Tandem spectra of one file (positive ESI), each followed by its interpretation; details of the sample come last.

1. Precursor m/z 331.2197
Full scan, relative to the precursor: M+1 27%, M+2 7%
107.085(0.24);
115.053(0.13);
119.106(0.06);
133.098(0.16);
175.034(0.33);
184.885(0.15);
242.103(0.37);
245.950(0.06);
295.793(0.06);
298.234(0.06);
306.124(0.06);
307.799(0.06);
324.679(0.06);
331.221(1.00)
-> By mass alone: 119.106 C6H15O2+, 107.085 C8H11+. tR 13.5 min. CE 20.

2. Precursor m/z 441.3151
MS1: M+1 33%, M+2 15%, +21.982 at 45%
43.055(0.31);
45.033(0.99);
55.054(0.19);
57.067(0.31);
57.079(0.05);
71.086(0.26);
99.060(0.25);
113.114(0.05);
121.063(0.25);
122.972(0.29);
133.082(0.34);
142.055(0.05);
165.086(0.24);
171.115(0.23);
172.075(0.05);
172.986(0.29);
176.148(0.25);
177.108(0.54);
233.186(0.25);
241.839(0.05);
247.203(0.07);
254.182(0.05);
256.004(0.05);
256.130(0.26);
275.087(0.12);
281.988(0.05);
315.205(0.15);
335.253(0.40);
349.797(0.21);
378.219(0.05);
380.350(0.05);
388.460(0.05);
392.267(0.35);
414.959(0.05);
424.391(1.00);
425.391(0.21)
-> By mass alone: 71.086 C5H11+, 55.054 C4H7+, 45.033 C2H5O+, 43.055 C3H7+. tR 13.5 min. CE 20.

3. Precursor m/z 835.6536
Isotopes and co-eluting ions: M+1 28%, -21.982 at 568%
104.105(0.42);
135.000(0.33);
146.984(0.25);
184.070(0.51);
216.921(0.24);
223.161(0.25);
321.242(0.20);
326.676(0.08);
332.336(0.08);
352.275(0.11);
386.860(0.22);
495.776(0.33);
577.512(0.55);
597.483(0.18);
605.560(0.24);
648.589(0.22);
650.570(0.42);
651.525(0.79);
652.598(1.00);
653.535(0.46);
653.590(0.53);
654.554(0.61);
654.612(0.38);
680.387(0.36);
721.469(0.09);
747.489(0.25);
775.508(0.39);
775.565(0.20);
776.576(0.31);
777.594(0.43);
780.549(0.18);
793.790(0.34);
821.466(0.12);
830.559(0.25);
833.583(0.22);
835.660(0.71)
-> Tentative composition C47H93N2NaO6P+. This ion alone may not settle the call. tR 13.5 min. CE 20.

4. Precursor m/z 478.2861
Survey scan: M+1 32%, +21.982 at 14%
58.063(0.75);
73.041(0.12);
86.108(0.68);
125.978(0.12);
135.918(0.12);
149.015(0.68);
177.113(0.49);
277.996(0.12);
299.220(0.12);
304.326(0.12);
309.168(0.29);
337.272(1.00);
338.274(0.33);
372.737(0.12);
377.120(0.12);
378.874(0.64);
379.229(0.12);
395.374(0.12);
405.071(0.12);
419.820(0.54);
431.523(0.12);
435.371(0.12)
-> Mass differences fit C2H8NO4P to 337.272. By mass alone: 73.041 C2H5N2O+, 58.063 C3H8N+. tR 13.5 min. CE 20.

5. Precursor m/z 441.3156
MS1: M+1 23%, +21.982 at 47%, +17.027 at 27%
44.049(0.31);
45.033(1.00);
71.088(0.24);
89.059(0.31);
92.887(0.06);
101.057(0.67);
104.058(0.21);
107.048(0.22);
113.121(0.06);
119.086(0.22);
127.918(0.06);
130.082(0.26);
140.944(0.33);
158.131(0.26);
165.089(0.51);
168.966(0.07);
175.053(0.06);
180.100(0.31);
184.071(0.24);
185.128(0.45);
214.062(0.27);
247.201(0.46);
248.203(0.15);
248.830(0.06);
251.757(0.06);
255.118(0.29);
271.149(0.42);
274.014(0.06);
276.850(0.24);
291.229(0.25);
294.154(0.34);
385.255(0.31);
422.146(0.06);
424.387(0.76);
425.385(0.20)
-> Mass differences fit C4H8 to 385.255. By mass alone: 89.059 C4H9O2+, 45.033 C2H5O+, 44.049 C2H6N+. tR 13.5 min. CE 20.

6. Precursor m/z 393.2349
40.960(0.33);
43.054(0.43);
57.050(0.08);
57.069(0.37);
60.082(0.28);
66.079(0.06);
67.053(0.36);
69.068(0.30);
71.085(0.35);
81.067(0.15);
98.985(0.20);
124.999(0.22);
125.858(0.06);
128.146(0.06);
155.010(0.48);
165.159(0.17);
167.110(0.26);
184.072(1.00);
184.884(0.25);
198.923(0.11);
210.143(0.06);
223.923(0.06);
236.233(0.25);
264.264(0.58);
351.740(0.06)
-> By mass alone: 71.085 C5H11+, 69.068 C5H9+, 60.082 C3H10N+, 57.069 C4H9+, 43.054 C3H7+. tR 13.6 min. CE 20.

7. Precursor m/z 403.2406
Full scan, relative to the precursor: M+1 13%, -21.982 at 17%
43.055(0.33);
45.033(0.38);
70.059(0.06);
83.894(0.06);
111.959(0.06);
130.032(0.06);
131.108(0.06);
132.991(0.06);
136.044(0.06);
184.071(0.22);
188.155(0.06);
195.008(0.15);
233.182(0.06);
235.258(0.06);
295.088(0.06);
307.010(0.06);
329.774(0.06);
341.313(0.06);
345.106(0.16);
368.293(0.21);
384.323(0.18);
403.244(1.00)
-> By mass alone: 131.108 C7H15O2+, 45.033 C2H5O+, 43.055 C3H7+. tR 13.6 min. CE 20.

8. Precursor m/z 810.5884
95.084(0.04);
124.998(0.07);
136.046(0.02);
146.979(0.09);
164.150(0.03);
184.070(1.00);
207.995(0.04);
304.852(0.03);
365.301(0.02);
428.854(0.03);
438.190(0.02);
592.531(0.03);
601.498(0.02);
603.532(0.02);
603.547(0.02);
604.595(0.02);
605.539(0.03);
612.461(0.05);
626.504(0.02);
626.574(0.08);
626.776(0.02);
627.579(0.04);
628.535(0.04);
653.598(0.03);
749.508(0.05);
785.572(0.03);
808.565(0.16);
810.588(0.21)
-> Likely the lipid PC 38:4 (C46H84NO8P, [M+H]+). A better scan would help confirm this. The spectrum may be mixed. tR 13.6 min. CE 20.
Peaks:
m/z 810.588 C46H85NO8P+ (precursor)
m/z 612.461 C31H67NO8P+
m/z 184.070 C5H15NO4P+
m/z 124.998 C2H6O4P+

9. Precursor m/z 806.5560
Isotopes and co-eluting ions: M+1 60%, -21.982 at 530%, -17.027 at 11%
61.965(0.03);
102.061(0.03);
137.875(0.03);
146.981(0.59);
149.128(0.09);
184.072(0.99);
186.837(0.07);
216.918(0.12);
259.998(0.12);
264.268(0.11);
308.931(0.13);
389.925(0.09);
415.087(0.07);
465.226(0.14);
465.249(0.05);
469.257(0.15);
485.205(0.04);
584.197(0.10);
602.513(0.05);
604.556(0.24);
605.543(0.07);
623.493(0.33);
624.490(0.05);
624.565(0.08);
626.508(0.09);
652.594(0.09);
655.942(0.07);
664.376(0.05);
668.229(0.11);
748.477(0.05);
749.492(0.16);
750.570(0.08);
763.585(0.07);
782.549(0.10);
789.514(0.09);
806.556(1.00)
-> A weak lead: PC 38:6, C46H80NO8P, [M+H]+. A better scan would help confirm this. tR 13.6 min. CE 20.
Peaks:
m/z 806.556 C46H81NO8P+ (precursor)
m/z 750.570 C44H81NO6P+ (C2O2 lost)
m/z 602.513 C38H68NO4+
m/z 264.268 C18H34N+
m/z 184.072 C5H15NO4P+

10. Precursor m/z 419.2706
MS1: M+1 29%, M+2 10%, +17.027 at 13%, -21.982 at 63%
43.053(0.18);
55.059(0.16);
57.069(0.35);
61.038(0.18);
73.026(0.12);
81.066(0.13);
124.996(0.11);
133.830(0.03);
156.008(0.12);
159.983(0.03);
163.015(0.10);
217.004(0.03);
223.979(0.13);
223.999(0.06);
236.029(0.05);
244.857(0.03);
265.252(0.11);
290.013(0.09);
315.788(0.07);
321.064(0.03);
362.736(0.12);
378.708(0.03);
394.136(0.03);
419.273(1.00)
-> By mass alone: 57.069 C4H9+, 43.053 C3H7+. tR 13.6 min. CE 20.

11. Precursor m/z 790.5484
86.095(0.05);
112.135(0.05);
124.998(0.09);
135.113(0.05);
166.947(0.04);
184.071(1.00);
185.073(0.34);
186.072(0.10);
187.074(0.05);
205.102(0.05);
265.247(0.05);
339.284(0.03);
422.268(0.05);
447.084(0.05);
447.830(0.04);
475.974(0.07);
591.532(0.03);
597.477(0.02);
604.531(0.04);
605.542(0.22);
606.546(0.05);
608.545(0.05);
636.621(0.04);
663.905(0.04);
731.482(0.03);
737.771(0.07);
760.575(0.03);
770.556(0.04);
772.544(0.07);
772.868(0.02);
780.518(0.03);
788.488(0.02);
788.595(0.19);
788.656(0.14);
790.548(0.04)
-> A weak lead: PC 34:2;O2, C42H80NO10P, [M+H]+. The spectrum may be mixed. tR 13.6 min. CE 20.
Peaks:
m/z 790.548 C42H81NO10P+ (precursor)
m/z 772.544 C42H79NO9P+ (H2O lost)
m/z 205.102 C16H13+
m/z 184.071 C5H15NO4P+
m/z 124.998 C2H6O4P+
m/z 86.095 C5H12N+

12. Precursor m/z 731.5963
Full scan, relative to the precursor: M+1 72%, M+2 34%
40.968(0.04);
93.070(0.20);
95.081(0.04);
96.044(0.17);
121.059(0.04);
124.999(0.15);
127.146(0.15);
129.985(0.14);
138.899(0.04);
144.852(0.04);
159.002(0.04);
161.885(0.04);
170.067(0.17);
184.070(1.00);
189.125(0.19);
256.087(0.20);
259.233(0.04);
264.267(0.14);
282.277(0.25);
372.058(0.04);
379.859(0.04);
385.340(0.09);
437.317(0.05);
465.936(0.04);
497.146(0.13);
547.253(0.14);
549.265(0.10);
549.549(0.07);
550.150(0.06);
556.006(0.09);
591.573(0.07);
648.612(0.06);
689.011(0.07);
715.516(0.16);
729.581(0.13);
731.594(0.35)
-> Composition C41H84N2O6P+; not identified further. A better scan would help confirm this. tR 13.6 min. CE 20.

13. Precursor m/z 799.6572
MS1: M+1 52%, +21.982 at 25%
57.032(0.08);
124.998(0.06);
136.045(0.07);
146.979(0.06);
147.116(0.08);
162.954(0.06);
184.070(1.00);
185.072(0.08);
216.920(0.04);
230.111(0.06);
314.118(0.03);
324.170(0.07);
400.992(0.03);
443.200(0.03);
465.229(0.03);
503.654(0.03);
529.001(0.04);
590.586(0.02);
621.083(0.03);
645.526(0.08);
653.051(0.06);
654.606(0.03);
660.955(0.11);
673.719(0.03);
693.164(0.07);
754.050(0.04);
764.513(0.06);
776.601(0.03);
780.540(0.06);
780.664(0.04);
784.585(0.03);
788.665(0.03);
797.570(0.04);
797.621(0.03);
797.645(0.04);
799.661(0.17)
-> Tentative composition C46H92N2O6P+. tR 13.6 min. CE 20.

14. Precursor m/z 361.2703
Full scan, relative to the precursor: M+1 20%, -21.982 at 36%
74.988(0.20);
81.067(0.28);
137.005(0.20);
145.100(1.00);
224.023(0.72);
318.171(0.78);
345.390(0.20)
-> [M+H-H2O]+ of C23H38O4; best candidate, uncertain: Meteneprost, C=C1CC(O)C(C=CC(O)C(C)(C)CCCC)C1CC=CCCCC(=O)O. tR 13.6 min. CE 20.

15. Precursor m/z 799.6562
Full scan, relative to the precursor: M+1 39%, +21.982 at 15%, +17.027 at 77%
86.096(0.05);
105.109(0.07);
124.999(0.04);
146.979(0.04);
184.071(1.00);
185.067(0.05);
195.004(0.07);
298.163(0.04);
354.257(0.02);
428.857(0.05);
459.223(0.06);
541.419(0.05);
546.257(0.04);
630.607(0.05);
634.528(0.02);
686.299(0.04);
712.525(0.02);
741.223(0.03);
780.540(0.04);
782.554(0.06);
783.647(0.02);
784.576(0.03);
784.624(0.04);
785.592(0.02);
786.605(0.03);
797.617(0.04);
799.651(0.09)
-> Likely the lipid SM 41:2;O2 (C46H91N2O6P, [M+H]+). A better scan would help confirm this. tR 13.6 min. CE 20.
Peaks:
m/z 185.067 C4H14N2O4P+
m/z 184.071 C5H15NO4P+
m/z 86.096 C5H12N+

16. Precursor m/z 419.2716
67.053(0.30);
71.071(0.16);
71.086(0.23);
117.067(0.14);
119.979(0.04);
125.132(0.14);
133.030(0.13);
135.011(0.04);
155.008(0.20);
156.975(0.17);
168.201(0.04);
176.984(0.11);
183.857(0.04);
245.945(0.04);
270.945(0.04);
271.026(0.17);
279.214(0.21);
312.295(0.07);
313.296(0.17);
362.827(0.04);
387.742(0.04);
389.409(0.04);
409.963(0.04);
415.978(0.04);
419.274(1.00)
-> By mass alone: 125.132 C9H17+, 71.086 C5H11+. The spectrum may be mixed. tR 13.6 min. CE 20.

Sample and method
Species: Homo sapiens
MS platform: Bruker TIMS tof MS
Extract: FASP filtrate
Material: urine
This injection: chromatography: Reversed phase; Bruker Intensity Solo 1.8 C18-2 (2.1 × 100 mm 1.8 μm 90 Å); sample source: Urine; factor: Metabolite peak Area
Data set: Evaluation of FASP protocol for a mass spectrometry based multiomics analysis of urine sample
